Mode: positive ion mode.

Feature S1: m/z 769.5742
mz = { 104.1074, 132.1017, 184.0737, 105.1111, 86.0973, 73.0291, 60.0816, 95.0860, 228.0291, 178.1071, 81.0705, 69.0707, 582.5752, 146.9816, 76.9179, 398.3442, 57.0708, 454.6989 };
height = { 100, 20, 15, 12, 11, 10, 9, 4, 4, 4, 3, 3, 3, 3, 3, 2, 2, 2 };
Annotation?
Low-mass fragments fit 104.1074 C5H14NO+, 86.0973 C5H12N+, 73.0291 C3H5O2+. Commonly read as 104.1074 (choline), though other structures fit. Formula: undetermined. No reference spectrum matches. Observed at 1228 s.

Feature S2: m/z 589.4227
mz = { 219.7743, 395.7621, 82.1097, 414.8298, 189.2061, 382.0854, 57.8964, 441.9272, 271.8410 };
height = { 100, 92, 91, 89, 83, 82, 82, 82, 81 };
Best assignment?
Tentative composition C32H62O7P+. A better scan would help confirm this. Much of the strong signal is not assigned to this ion. Observed at 1230 s.

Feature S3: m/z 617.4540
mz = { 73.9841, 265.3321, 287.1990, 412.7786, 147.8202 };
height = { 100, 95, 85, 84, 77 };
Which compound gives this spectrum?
Tentative composition C34H66O7P+. A better scan would help confirm this. Much of the strong signal is not assigned to this ion. Observed at 1230 s.

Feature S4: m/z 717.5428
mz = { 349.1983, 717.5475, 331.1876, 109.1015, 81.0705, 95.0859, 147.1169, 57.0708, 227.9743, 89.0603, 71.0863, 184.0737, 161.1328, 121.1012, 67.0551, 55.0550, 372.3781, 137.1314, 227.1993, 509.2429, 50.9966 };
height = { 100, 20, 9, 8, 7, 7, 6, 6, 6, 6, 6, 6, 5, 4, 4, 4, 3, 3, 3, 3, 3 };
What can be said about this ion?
Tentative composition C45H74NaO5+. Observed at 1231 s.

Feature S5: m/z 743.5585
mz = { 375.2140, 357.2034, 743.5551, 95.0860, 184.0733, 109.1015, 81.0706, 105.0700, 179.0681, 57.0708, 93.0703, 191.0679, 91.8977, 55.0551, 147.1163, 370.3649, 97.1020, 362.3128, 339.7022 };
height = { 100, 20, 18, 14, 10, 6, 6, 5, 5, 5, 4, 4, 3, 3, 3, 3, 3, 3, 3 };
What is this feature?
Low-mass fragments fit 109.1015 C8H13+, 95.0860 C7H11+, 81.0706 C6H9+. Formula: undetermined. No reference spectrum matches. Observed at 1232 s.

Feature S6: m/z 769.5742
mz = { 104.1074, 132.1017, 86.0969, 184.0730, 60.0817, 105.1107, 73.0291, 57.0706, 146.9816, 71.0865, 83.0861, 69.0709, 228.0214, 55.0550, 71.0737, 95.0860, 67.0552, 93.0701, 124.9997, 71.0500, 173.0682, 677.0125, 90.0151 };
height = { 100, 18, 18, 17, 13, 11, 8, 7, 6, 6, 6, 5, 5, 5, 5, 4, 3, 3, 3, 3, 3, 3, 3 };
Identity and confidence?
Low-mass fragments fit 104.1074 C5H14NO+, 86.0969 C5H12N+, 73.0291 C3H5O2+. Commonly read as 104.1074 (choline), though other structures fit. Formula: undetermined. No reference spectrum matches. Observed at 1232 s.

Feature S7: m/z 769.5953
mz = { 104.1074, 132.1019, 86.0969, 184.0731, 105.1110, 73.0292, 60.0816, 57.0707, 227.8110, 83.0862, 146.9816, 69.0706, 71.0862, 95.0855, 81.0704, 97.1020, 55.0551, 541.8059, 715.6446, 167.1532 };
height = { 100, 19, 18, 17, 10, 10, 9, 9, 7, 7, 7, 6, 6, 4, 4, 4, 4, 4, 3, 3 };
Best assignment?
Low-mass fragments fit 104.1074 C5H14NO+, 86.0969 C5H12N+, 73.0292 C3H5O2+. Commonly read as 104.1074 (choline), though other structures fit. Formula: undetermined. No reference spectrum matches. Observed at 1233 s.

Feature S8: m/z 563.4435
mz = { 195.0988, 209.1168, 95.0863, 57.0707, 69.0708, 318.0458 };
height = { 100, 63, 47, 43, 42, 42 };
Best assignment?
Tentative composition C36H60NaO3+. A better scan would help confirm this. Observed at 1233 s.

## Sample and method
Organism: Homo sapiens
Acquired on: Q Exactive Plus
Material: blood plasma
Clinical group: lean, no diabetes
Extract: MTBE/methanol
Dataset: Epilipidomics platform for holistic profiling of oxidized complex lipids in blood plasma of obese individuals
